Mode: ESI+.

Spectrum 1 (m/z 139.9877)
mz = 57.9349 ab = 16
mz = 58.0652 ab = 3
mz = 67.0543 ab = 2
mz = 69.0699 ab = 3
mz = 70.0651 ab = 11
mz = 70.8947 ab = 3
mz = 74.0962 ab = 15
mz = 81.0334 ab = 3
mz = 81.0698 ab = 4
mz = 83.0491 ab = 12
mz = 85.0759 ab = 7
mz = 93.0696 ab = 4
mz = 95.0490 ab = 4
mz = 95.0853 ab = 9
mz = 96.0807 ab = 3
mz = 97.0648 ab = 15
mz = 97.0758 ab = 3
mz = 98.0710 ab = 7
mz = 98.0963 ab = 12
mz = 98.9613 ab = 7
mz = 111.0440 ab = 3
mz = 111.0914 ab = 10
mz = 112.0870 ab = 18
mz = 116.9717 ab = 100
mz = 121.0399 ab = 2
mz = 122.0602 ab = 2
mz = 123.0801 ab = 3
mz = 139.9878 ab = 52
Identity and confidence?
No formula scored well. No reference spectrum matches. Observed at 7.6 min.

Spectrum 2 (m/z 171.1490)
mz = 55.0545 ab = 2 ann = C4H7+
mz = 72.0443 ab = 32 ann = C3H6NO+ loss of C6H13N
mz = 83.0854 ab = 9 ann = C6H11+ loss of C3H8N2O
mz = 84.0443 ab = 4 ann = C4H6NO+ loss of C5H13N
mz = 89.0708 ab = 57 ann = C3H9N2O+ loss of C6H10
mz = 90.0741 ab = 2
mz = 93.0699 ab = 1
mz = 100.1120 ab = 9 ann = C6H14N+ loss of C3H5NO
mz = 109.1008 ab = 2
mz = 111.0442 ab = 2
mz = 125.0596 ab = 2
mz = 130.0498 ab = 8
mz = 130.0858 ab = 2
mz = 130.1229 ab = 2
mz = 130.1590 ab = 1
mz = 148.9766 ab = 2
mz = 153.0905 ab = 2
mz = 171.1489 ab = 100 ann = C9H19N2O+ precursor
Identity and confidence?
[M+H]+ of C9H18N2O; best candidate, uncertain: 3-Cyclohexyl-1,1-dimethylurea, CN(C)C(=O)NC1CCCCC1. Observed at 7.6 min.
Candidates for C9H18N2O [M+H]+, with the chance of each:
- 0.64 3-Cyclohexyl-1,1-dimethylurea, CN(C)C(=O)NC1CCCCC1
- 0.36 none of these

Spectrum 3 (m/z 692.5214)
mz = 57.0701 ab = 9 ann = C4H9+
mz = 71.0854 ab = 6 ann = C5H11+
mz = 81.0699 ab = 5 ann = C6H9+
mz = 85.1011 ab = 6 ann = C6H13+
mz = 95.0853 ab = 6 ann = C7H11+
mz = 109.1009 ab = 4
mz = 239.2369 ab = 3
mz = 282.2785 ab = 100 ann = C18H36NO+
mz = 283.2808 ab = 10
mz = 313.2738 ab = 12 ann = C19H37O3+
mz = 551.5018 ab = 20 ann = C35H67O4+
mz = 552.5063 ab = 4
What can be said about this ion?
Probably PE 32:0, C37H74NO8P, as [M+H]+. Observed at 7.6 min.

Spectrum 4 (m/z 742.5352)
mz = 55.0545 ab = 2
mz = 67.0542 ab = 4 ann = C5H7+
mz = 69.0698 ab = 5 ann = C5H9+
mz = 81.0697 ab = 7 ann = C6H9+
mz = 83.0853 ab = 5 ann = C6H11+
mz = 95.0853 ab = 7 ann = C7H11+
mz = 97.1011 ab = 3
mz = 109.1009 ab = 4
mz = 121.1009 ab = 3
mz = 135.1167 ab = 2
mz = 306.2784 ab = 100 ann = C20H36NO+
mz = 307.2818 ab = 19
mz = 308.2939 ab = 56 ann = C20H38NO+
mz = 309.2974 ab = 7
mz = 337.2727 ab = 14 ann = C21H37O3+
mz = 338.2759 ab = 4
mz = 339.2884 ab = 27 ann = C21H39O3+
mz = 340.2922 ab = 4
mz = 601.5175 ab = 6 ann = C39H69O4+
Which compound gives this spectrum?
[M+H]+ of C41H76NO8P; a weak lead is LNAPE 18:1/N-18:2, CCCCCC=CCC=CCCCCCCCC(=O)NCCOP(=O)(O)OCC(O)COC(=O)CCCCCCCC=CCCCCCCCC or something close to it. Likely class: Glycerophospholipids. Observed at 7.6 min.
Candidates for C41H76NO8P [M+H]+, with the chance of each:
- 0.56 LNAPE 18:1/N-18:2, CCCCCC=CCC=CCCCCCCCC(=O)NCCOP(=O)(O)OCC(O)COC(=O)CCCCCCCC=CCCCCCCCC
- 0.44 none of these

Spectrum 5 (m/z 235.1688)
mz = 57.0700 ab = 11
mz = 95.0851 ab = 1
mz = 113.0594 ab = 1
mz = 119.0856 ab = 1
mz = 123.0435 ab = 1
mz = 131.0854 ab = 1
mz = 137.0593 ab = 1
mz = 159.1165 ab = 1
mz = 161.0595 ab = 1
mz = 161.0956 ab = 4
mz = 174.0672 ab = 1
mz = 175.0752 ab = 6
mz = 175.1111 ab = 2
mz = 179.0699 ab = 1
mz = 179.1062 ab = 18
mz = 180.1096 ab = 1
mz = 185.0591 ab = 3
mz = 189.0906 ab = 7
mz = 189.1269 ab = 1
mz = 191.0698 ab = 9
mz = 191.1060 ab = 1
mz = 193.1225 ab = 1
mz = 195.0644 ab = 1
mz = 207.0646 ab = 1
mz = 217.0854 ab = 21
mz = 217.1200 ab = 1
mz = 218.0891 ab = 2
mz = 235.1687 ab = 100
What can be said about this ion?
Likely formula C15H22O2 ([M+H]+, ion C15H23O2+). Observed at 7.6 min.

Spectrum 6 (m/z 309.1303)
mz = 59.0494 ab = 1 ann = C3H7O+
mz = 69.0699 ab = 1 ann = C5H9+
mz = 95.0852 ab = 1 ann = C7H11+
mz = 98.0597 ab = 1
mz = 136.0614 ab = 1
mz = 309.1302 ab = 100 ann = C14H22NaO6+ precursor
Best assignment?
Tentative composition C14H22NaO6+. A better scan would help confirm this. Observed at 7.6 min.

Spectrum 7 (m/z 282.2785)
mz = 55.0545 ab = 4 ann = C4H7+
mz = 57.0700 ab = 7 ann = C4H9+
mz = 67.0543 ab = 2 ann = C5H7+
mz = 69.0698 ab = 9 ann = C5H9+
mz = 71.0855 ab = 4 ann = C5H11+
mz = 81.0698 ab = 5 ann = C6H9+
mz = 83.0852 ab = 9 ann = C6H11+
mz = 85.1010 ab = 1 ann = C6H13+
mz = 93.0699 ab = 2 ann = C7H9+
mz = 95.0856 ab = 8 ann = C7H11+
mz = 97.0646 ab = 3 ann = C6H9O+
mz = 97.1011 ab = 9 ann = C7H13+
mz = 100.0754 ab = 1 ann = C5H10NO+
mz = 107.0854 ab = 4 ann = C8H11+
mz = 109.1008 ab = 5 ann = C8H13+
mz = 111.0802 ab = 3 ann = C7H11O+
mz = 111.1165 ab = 3 ann = C8H15+
mz = 114.0910 ab = 1 ann = C6H12NO+
mz = 121.1009 ab = 5 ann = C9H13+
mz = 135.1163 ab = 4 ann = C10H15+
mz = 139.1111 ab = 1 ann = C9H15O+
mz = 149.1323 ab = 3 ann = C11H17+
mz = 241.1909 ab = 1
mz = 242.0759 ab = 13
mz = 247.2415 ab = 5 ann = C18H31+ loss of H2O + NH3
mz = 265.1070 ab = 1
mz = 265.2516 ab = 4 ann = C18H33O+ loss of NH3
mz = 282.2784 ab = 100 ann = C18H36NO+ precursor
Annotation?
Composition C18H36NO+; not identified further. Observed at 7.5 min.

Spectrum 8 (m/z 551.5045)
mz = 55.0544 ab = 7 ann = C4H7+
mz = 57.0701 ab = 84 ann = C4H9+
mz = 67.0543 ab = 23 ann = C5H7+
mz = 69.0699 ab = 24 ann = C5H9+
mz = 70.9860 ab = 3
mz = 71.0855 ab = 69 ann = C5H11+
mz = 81.0698 ab = 40 ann = C6H9+
mz = 83.0854 ab = 31 ann = C6H11+
mz = 85.1010 ab = 46 ann = C6H13+
mz = 95.0854 ab = 61 ann = C7H11+
mz = 97.1009 ab = 16 ann = C7H13+
mz = 109.1011 ab = 32 ann = C8H13+
mz = 111.1167 ab = 3
mz = 123.1167 ab = 16 ann = C9H15+
mz = 125.1319 ab = 2
mz = 137.1324 ab = 4 ann = C10H17+
mz = 160.9085 ab = 2
mz = 239.2361 ab = 19 ann = C16H31O+
mz = 383.1411 ab = 3
mz = 439.2012 ab = 2
mz = 460.3861 ab = 3
mz = 460.4766 ab = 2
mz = 469.2540 ab = 2
mz = 487.2542 ab = 7
mz = 495.2649 ab = 3
mz = 505.2642 ab = 2
mz = 510.2632 ab = 2
mz = 551.5026 ab = 100 ann = C35H67O4+ precursor
Best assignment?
Tentative composition C35H67O4+. Observed at 7.7 min.

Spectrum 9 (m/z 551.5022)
mz = 55.0544 ab = 8 ann = C4H7+
mz = 57.0701 ab = 75 ann = C4H9+
mz = 65.9137 ab = 2
mz = 67.0542 ab = 17 ann = C5H7+
mz = 69.0699 ab = 15 ann = C5H9+
mz = 71.0854 ab = 75 ann = C5H11+
mz = 72.0889 ab = 2
mz = 81.0697 ab = 40 ann = C6H9+
mz = 83.0853 ab = 25 ann = C6H11+
mz = 85.1010 ab = 44 ann = C6H13+
mz = 95.0853 ab = 52 ann = C7H11+
mz = 97.1010 ab = 21 ann = C7H13+
mz = 99.1166 ab = 2
mz = 109.1011 ab = 32 ann = C8H13+
mz = 111.1165 ab = 3 ann = C8H15+
mz = 123.1168 ab = 16 ann = C9H15+
mz = 137.1315 ab = 4 ann = C10H17+
mz = 151.1478 ab = 2
mz = 239.2365 ab = 17 ann = C16H31O+
mz = 244.8927 ab = 2
mz = 272.0363 ab = 2
mz = 439.2005 ab = 4
mz = 487.2546 ab = 8
mz = 495.2673 ab = 3
mz = 510.2703 ab = 4
mz = 514.3311 ab = 2
mz = 551.5021 ab = 100 ann = C35H67O4+ precursor
Best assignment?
Tentative composition C35H67O4+. Observed at 7.5 min.

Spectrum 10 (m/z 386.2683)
mz = 81.0698 ab = 3
mz = 95.0854 ab = 8 ann = C7H11+
mz = 107.0853 ab = 4
mz = 119.0854 ab = 6 ann = C9H11+
mz = 121.1010 ab = 5 ann = C9H13+
mz = 135.1167 ab = 4 ann = C10H15+
mz = 145.1009 ab = 4 ann = C11H13+
mz = 147.1165 ab = 5 ann = C11H15+
mz = 170.1172 ab = 46 ann = C9H16NO2+
mz = 171.1204 ab = 3
mz = 173.1322 ab = 28 ann = C13H17+
mz = 175.1478 ab = 10 ann = C13H19+
mz = 182.1174 ab = 7 ann = C10H16NO2+
mz = 187.1484 ab = 3
mz = 189.1635 ab = 6 ann = C14H21+
mz = 191.1792 ab = 17 ann = C14H23+
mz = 196.0963 ab = 9 ann = C10H14NO3+
mz = 196.1330 ab = 27 ann = C11H18NO2+
mz = 199.1478 ab = 8 ann = C15H19+
mz = 210.1488 ab = 3
mz = 214.1070 ab = 96
mz = 215.1103 ab = 7
mz = 217.1582 ab = 4 ann = C15H21O+
mz = 311.1871 ab = 5
mz = 358.2740 ab = 5 ann = C23H36NO2+ loss of CO
mz = 368.2576 ab = 62 ann = C24H34NO2+ loss of H2O
mz = 369.2603 ab = 11
mz = 386.2680 ab = 100 ann = C24H36NO3+ precursor
Best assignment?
Likely formula C24H35NO3 ([M+H]+, ion C24H36NO3+). Observed at 7.6 min.

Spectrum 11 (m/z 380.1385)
mz = 91.0540 ab = 44 ann = C7H7+ benzyl/tropylium
mz = 132.0805 ab = 95 ann = C9H10N+
mz = 133.0841 ab = 4
mz = 323.1169 ab = 12 ann = C22H15N2O+ loss of C2H3NO
mz = 324.1208 ab = 2
mz = 380.1383 ab = 100 ann = C24H18N3O2+ precursor
Annotation?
[M+H]+ of C24H17N3O2, probably Benzomalvin B, CN1C(=O)c2ccccc2-n2c(nc3ccccc3c2=O)C1=Cc1ccccc1. Observed at 7.5 min.
Candidates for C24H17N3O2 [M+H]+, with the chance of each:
- 0.73 Benzomalvin B, CN1C(=O)c2ccccc2-n2c(nc3ccccc3c2=O)C1=Cc1ccccc1
- 0.27 none of these

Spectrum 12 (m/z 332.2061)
mz = 71.0854 ab = 8 ann = C5H11+
mz = 81.0697 ab = 20 ann = C6H9+
mz = 83.0856 ab = 8 ann = C6H11+
mz = 91.0543 ab = 8 ann = C7H7+
mz = 95.0856 ab = 25 ann = C7H11+
mz = 102.0550 ab = 27
mz = 107.0854 ab = 20 ann = C8H11+
mz = 109.1012 ab = 10 ann = C8H13+
mz = 113.0597 ab = 29 ann = C6H9O2+
mz = 121.1011 ab = 9 ann = C9H13+
mz = 126.0549 ab = 10
mz = 133.1009 ab = 30 ann = C10H13+
mz = 135.1169 ab = 12 ann = C10H15+
mz = 144.0652 ab = 9
mz = 147.1170 ab = 21 ann = C11H15+
mz = 149.1323 ab = 9 ann = C11H17+
mz = 152.0340 ab = 48 ann = C7H6NO3+
mz = 161.1321 ab = 9 ann = C12H17+
mz = 163.1479 ab = 100 ann = C12H19+
mz = 170.0446 ab = 33 ann = C7H8NO4+
mz = 188.0551 ab = 84 ann = C7H10NO5+
mz = 189.1272 ab = 9 ann = C13H17O+
mz = 268.8717 ab = 8
mz = 270.1496 ab = 8
mz = 287.0568 ab = 21
mz = 292.1077 ab = 24
mz = 304.1895 ab = 73
mz = 314.1752 ab = 28
What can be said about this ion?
Tentative composition C16H30NO6+. This spectrum alone may not be enough to confirm it. Observed at 7.6 min.

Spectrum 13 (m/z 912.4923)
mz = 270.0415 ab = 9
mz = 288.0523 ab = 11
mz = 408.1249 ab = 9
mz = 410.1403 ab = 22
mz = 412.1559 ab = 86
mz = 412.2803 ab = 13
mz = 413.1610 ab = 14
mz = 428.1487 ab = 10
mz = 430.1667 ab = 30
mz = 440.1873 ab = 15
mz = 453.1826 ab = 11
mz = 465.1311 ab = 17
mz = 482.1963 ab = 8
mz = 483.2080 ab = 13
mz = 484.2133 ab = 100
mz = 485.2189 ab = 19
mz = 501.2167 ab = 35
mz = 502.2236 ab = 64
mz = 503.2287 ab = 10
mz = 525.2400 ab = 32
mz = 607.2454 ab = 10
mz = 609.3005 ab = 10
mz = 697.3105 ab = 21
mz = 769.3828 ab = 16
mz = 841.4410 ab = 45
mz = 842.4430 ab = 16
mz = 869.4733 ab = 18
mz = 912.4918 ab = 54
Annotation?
No formula scored well. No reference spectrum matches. Observed at 7.5 min.

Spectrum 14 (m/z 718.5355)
mz = 57.0701 ab = 7 ann = C4H9+
mz = 67.0543 ab = 3
mz = 69.0698 ab = 4
mz = 71.0855 ab = 4 ann = C5H11+
mz = 81.0699 ab = 5 ann = C6H9+
mz = 83.0854 ab = 5 ann = C6H11+
mz = 85.1011 ab = 3
mz = 95.0854 ab = 7 ann = C7H11+
mz = 97.1011 ab = 3
mz = 109.1011 ab = 4
mz = 282.2785 ab = 23 ann = C18H36NO+
mz = 283.2827 ab = 5
mz = 306.2785 ab = 17 ann = C20H36NO+
mz = 307.2819 ab = 19
mz = 308.2941 ab = 100 ann = C20H38NO+
mz = 309.2978 ab = 11
mz = 313.2729 ab = 13 ann = C19H37O3+
mz = 314.2761 ab = 5
mz = 339.2877 ab = 3
mz = 576.5057 ab = 2
mz = 577.5170 ab = 21 ann = C37H69O4+
mz = 578.5207 ab = 4
Best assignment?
Likely formula C39H76NO8P ([M+H]+, ion C39H77NO8P+). Likely class: Glycerophospholipids. Observed at 7.6 min.

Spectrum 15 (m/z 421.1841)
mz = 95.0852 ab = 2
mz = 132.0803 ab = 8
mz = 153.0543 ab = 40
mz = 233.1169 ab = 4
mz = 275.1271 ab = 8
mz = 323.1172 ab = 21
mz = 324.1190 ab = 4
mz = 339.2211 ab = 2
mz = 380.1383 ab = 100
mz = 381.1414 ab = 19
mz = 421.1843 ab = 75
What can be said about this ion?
Likely formula C22H28O8 ([M+H]+, ion C22H29O8+). Some main peaks are unassigned, so the spectrum may be mixed. Observed at 7.5 min.

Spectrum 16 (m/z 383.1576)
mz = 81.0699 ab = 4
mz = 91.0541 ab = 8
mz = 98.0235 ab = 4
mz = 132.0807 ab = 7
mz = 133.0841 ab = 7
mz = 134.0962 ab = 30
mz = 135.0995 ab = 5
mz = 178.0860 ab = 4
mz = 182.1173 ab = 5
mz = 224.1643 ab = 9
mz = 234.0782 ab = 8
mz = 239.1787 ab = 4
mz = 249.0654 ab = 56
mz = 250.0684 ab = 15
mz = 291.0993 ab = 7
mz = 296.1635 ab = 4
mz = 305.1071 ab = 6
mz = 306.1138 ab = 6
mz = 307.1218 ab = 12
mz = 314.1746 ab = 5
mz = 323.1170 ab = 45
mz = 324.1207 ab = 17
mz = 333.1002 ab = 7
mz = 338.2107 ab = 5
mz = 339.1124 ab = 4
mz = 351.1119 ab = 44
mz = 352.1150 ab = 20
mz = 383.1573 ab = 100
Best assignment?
Low-mass fragments fit 134.0962 C9H12N+, 132.0807 C9H10N+, 98.0235 C4H4NO2+, 91.0541 C7H7+, 81.0699 C6H9+. No formula scored well. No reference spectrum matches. Observed at 7.6 min.

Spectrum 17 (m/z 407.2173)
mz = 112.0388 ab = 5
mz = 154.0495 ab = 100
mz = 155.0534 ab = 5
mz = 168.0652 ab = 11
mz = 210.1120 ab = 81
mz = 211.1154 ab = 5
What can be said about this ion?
Low-mass fragments fit 168.0652 C8H10NO3+, 154.0495 C7H8NO3+. Candidate ion formulas, none certain: C21H31N2O6+ (score 0.42, explains 85%). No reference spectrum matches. Observed at 7.5 min.

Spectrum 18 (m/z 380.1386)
mz = 91.0541 ab = 42 ann = C7H7+ benzyl/tropylium
mz = 132.0806 ab = 95 ann = C9H10N+
mz = 133.0841 ab = 5
mz = 323.1172 ab = 11 ann = C22H15N2O+ loss of C2H3NO
mz = 380.1385 ab = 100 ann = C24H18N3O2+ precursor
What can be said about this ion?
[M+H]+ of C24H17N3O2, probably Benzomalvin B, CN1C(=O)c2ccccc2-n2c(nc3ccccc3c2=O)C1=Cc1ccccc1. Likely class: Pyrimidodiazepines. Observed at 7.7 min.
Candidates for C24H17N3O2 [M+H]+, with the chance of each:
- 0.73 Benzomalvin B, CN1C(=O)c2ccccc2-n2c(nc3ccccc3c2=O)C1=Cc1ccccc1
- 0.27 none of these

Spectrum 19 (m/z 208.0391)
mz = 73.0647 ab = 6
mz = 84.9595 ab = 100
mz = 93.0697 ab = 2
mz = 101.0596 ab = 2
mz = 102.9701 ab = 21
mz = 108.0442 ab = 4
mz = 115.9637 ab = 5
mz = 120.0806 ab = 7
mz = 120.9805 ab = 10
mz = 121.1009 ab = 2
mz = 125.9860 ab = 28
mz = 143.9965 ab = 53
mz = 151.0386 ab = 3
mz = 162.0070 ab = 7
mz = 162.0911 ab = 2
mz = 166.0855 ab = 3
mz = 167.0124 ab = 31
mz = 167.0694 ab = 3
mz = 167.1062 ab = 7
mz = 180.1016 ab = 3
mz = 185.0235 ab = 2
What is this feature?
Likely calcium adduct ion: CaC7H10N3O2+. A better scan would help confirm this. Observed at 7.5 min.

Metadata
Mass spectrometer: Q Exactive
Method: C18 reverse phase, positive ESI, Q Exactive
Run type: blank
Title: Chemical and Genetic Fungal Diversity
Repository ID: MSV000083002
